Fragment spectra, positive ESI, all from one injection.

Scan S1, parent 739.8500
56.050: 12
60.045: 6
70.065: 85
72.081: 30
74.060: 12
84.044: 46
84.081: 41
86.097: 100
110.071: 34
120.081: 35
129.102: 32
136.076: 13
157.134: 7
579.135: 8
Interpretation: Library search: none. No formula scored well. Fragments with one fitting formula: 136.076 C8H10NO+, 129.102 C6H13N2O+, 120.081 C8H10N+, 110.071 C5H8N3+, 86.097 C5H12N+, 84.081 C5H10N+, 84.044 C4H6NO+, 74.060 C3H8NO+, 72.081 C4H10N+, 70.065 C4H8N+, 60.045 C2H6NO+. Often a marker: 120.081 (phenylalanine immonium), 110.071 (histidine immonium), 86.097 (leucine or isoleucine immonium); isomers are possible. Retention time: 5.3 min.

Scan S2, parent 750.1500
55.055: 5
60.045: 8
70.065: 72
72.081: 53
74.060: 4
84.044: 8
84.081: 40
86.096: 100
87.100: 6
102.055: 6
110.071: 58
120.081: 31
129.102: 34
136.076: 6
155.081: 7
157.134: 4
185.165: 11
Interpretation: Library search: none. No formula scored well. Fragments with one fitting formula: 155.081 C7H11N2O2+, 136.076 C8H10NO+, 129.102 C6H13N2O+, 120.081 C8H10N+, 110.071 C5H8N3+, 102.055 C4H8NO2+, 86.096 C5H12N+, 84.081 C5H10N+, 84.044 C4H6NO+, 72.081 C4H10N+, 70.065 C4H8N+, 60.045 C2H6NO+, 55.055 C4H7+. Often a marker: 120.081 (phenylalanine immonium), 110.071 (histidine immonium), 86.096 (leucine or isoleucine immonium); isomers are possible. Retention time: 4.5 min.

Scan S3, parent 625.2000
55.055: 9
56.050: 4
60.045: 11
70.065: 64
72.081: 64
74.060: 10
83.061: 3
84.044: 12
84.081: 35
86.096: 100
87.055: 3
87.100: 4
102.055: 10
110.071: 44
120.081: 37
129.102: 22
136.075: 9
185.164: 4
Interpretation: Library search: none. No formula scored well. Fragments with one fitting formula: 136.075 C8H10NO+, 129.102 C6H13N2O+, 120.081 C8H10N+, 110.071 C5H8N3+, 102.055 C4H8NO2+, 86.096 C5H12N+, 84.081 C5H10N+, 84.044 C4H6NO+, 74.060 C3H8NO+, 72.081 C4H10N+, 70.065 C4H8N+, 60.045 C2H6NO+, 55.055 C4H7+. Often a marker: 120.081 (phenylalanine immonium), 110.071 (histidine immonium), 86.096 (leucine or isoleucine immonium); isomers are possible. Retention time: 5.0 min.

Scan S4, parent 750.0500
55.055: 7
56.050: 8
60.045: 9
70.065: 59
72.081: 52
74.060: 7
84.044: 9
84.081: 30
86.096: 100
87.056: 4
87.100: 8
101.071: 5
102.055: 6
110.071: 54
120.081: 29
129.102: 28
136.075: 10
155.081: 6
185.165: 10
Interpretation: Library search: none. No formula scored well. Fragments with one fitting formula: 155.081 C7H11N2O2+, 136.075 C8H10NO+, 129.102 C6H13N2O+, 120.081 C8H10N+, 110.071 C5H8N3+, 102.055 C4H8NO2+, 101.071 C4H9N2O+, 86.096 C5H12N+, 84.081 C5H10N+, 84.044 C4H6NO+, 74.060 C3H8NO+, 72.081 C4H10N+, 70.065 C4H8N+, 56.050 C3H6N+, 55.055 C4H7+. Often a marker: 120.081 (phenylalanine immonium), 110.071 (histidine immonium), 86.096 (leucine or isoleucine immonium); isomers are possible. Retention time: 5.2 min.

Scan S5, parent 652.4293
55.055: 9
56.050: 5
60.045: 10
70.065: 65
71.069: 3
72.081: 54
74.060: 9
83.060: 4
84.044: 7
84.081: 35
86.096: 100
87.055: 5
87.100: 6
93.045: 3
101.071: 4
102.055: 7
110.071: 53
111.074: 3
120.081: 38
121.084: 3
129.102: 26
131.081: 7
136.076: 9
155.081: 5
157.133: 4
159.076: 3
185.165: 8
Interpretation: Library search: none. No formula scored well. Fragments with one fitting formula: 136.076 C8H10NO+, 131.081 C5H11N2O2+, 129.102 C6H13N2O+, 120.081 C8H10N+, 110.071 C5H8N3+, 102.055 C4H8NO2+, 87.055 C3H7N2O+, 86.096 C5H12N+, 84.081 C5H10N+, 84.044 C4H6NO+, 74.060 C3H8NO+, 72.081 C4H10N+, 70.065 C4H8N+, 60.045 C2H6NO+, 55.055 C4H7+. Often a marker: 120.081 (phenylalanine immonium), 110.071 (histidine immonium), 86.096 (leucine or isoleucine immonium); isomers are possible. Retention time: 4.7 min.

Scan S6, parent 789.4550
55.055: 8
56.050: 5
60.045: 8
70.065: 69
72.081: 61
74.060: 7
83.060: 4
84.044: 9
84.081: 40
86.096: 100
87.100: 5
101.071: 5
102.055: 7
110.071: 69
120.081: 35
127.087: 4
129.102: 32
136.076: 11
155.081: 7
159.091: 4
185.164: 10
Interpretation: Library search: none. No formula scored well. Fragments with one fitting formula: 155.081 C7H11N2O2+, 136.076 C8H10NO+, 129.102 C6H13N2O+, 120.081 C8H10N+, 110.071 C5H8N3+, 102.055 C4H8NO2+, 86.096 C5H12N+, 84.081 C5H10N+, 84.044 C4H6NO+, 74.060 C3H8NO+, 72.081 C4H10N+, 70.065 C4H8N+, 60.045 C2H6NO+, 56.050 C3H6N+, 55.055 C4H7+. Often a marker: 120.081 (phenylalanine immonium), 110.071 (histidine immonium), 86.096 (leucine or isoleucine immonium); isomers are possible. Retention time: 5.1 min.

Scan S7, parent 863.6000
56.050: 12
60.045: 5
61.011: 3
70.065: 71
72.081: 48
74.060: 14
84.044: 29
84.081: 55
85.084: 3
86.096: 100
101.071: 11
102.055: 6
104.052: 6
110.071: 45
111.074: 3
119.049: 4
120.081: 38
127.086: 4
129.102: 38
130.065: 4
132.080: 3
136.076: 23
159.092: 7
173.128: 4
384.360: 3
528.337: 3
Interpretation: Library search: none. No formula scored well. Fragments with one fitting formula: 159.092 C10H11N2+, 136.076 C8H10NO+, 129.102 C6H13N2O+, 120.081 C8H10N+, 110.071 C5H8N3+, 102.055 C4H8NO2+, 101.071 C4H9N2O+, 86.096 C5H12N+, 84.081 C5H10N+, 84.044 C4H6NO+, 74.060 C3H8NO+, 72.081 C4H10N+, 70.065 C4H8N+, 60.045 C2H6NO+, 56.050 C3H6N+. Often a marker: 136.076 (tyrosine immonium), 120.081 (phenylalanine immonium), 110.071 (histidine immonium); isomers are possible. Retention time: 5.0 min.

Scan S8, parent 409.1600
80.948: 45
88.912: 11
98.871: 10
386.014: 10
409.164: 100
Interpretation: Best ion formula, uncertain: C22H26NaO6+. This scan alone may not settle the call. Retention time: 5.1 min.

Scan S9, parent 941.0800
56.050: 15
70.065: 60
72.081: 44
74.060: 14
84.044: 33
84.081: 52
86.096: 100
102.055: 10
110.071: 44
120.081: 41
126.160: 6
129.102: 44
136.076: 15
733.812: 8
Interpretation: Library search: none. No formula scored well. Fragments with one fitting formula: 136.076 C8H10NO+, 129.102 C6H13N2O+, 120.081 C8H10N+, 110.071 C5H8N3+, 102.055 C4H8NO2+, 86.096 C5H12N+, 84.081 C5H10N+, 84.044 C4H6NO+, 74.060 C3H8NO+, 72.081 C4H10N+, 70.065 C4H8N+, 56.050 C3H6N+. Often a marker: 120.081 (phenylalanine immonium), 110.071 (histidine immonium), 86.096 (leucine or isoleucine immonium); isomers are possible. Retention time: 5.5 min.

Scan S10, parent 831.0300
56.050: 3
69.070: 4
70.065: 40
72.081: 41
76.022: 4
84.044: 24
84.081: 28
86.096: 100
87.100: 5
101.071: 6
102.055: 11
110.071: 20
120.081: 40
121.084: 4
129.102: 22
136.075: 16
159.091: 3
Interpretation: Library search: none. No formula scored well. Fragments with one fitting formula: 136.075 C8H10NO+, 129.102 C6H13N2O+, 120.081 C8H10N+, 110.071 C5H8N3+, 102.055 C4H8NO2+, 101.071 C4H9N2O+, 86.096 C5H12N+, 84.081 C5H10N+, 84.044 C4H6NO+, 72.081 C4H10N+, 70.065 C4H8N+. Often a marker: 136.075 (tyrosine immonium), 120.081 (phenylalanine immonium), 110.071 (histidine immonium); isomers are possible. Retention time: 5.5 min.

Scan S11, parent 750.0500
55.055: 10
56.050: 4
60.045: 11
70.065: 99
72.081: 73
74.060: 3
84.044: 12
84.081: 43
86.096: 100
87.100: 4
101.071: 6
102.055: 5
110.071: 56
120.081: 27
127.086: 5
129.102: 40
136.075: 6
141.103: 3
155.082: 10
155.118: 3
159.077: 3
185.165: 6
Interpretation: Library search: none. No formula scored well. Fragments with one fitting formula: 155.082 C7H11N2O2+, 136.075 C8H10NO+, 129.102 C6H13N2O+, 120.081 C8H10N+, 110.071 C5H8N3+, 101.071 C4H9N2O+, 86.096 C5H12N+, 84.081 C5H10N+, 84.044 C4H6NO+, 72.081 C4H10N+, 70.065 C4H8N+, 60.045 C2H6NO+. Often a marker: 120.081 (phenylalanine immonium), 110.071 (histidine immonium), 86.096 (leucine or isoleucine immonium); isomers are possible. Retention time: 3.7 min.

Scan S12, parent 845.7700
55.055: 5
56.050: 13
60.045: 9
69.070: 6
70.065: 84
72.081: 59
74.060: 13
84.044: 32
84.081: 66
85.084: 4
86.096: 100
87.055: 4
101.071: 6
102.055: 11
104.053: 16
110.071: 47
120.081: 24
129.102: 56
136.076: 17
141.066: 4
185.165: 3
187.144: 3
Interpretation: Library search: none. No formula scored well. Fragments with one fitting formula: 136.076 C8H10NO+, 129.102 C6H13N2O+, 120.081 C8H10N+, 110.071 C5H8N3+, 102.055 C4H8NO2+, 101.071 C4H9N2O+, 86.096 C5H12N+, 84.081 C5H10N+, 84.044 C4H6NO+, 74.060 C3H8NO+, 72.081 C4H10N+, 70.065 C4H8N+, 69.070 C5H9+, 60.045 C2H6NO+, 56.050 C3H6N+, 55.055 C4H7+. Often a marker: 136.076 (tyrosine immonium), 120.081 (phenylalanine immonium), 110.071 (histidine immonium); isomers are possible. Retention time: 4.7 min.

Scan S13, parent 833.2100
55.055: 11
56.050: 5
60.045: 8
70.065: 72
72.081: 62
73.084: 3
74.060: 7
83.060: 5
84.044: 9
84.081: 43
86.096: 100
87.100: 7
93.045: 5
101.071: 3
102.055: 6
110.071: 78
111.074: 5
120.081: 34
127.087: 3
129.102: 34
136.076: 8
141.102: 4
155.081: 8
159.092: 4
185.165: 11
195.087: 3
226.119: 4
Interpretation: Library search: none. No formula scored well. Fragments with one fitting formula: 155.081 C7H11N2O2+, 136.076 C8H10NO+, 129.102 C6H13N2O+, 120.081 C8H10N+, 110.071 C5H8N3+, 102.055 C4H8NO2+, 86.096 C5H12N+, 84.081 C5H10N+, 84.044 C4H6NO+, 83.060 C4H7N2+, 74.060 C3H8NO+, 72.081 C4H10N+, 70.065 C4H8N+, 60.045 C2H6NO+, 56.050 C3H6N+, 55.055 C4H7+. Often a marker: 120.081 (phenylalanine immonium), 110.071 (histidine immonium), 86.096 (leucine or isoleucine immonium); isomers are possible. Retention time: 4.6 min.

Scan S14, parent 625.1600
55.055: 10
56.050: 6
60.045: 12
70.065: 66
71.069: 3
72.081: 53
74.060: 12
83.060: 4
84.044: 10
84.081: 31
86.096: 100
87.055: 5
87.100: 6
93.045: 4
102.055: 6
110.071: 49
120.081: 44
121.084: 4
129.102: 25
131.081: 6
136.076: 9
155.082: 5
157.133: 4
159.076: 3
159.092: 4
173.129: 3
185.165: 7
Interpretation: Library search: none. No formula scored well. Fragments with one fitting formula: 155.082 C7H11N2O2+, 136.076 C8H10NO+, 131.081 C5H11N2O2+, 129.102 C6H13N2O+, 120.081 C8H10N+, 110.071 C5H8N3+, 102.055 C4H8NO2+, 87.055 C3H7N2O+, 86.096 C5H12N+, 84.081 C5H10N+, 84.044 C4H6NO+, 74.060 C3H8NO+, 72.081 C4H10N+, 70.065 C4H8N+, 60.045 C2H6NO+, 56.050 C3H6N+, 55.055 C4H7+. Often a marker: 120.081 (phenylalanine immonium), 110.071 (histidine immonium), 86.096 (leucine or isoleucine immonium); isomers are possible. Retention time: 4.7 min.

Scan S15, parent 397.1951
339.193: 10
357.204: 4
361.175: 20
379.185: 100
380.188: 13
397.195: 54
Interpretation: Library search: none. Ranked ion formulas (unconfirmed): C19H29N2O7+ 0.67. The first would be C19H28N2O7 as [M+H]+. If C19H29N2O7+: assigned ions: 379.185 C19H27N2O6+, 361.175 C19H25N2O5+. Neutral losses: H2O to 379.185, 2 H2O to 361.175. Retention time: 4.5 min.

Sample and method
Organism or sample type: Mus musculus
Mass spectrometer: Q Exactive
Preparation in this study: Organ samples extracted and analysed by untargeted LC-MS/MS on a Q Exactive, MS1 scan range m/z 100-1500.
This injection: sex: female; material: lung
Data set: ABX 3D Mouse Plates 22-28
Tags: 3DMouse
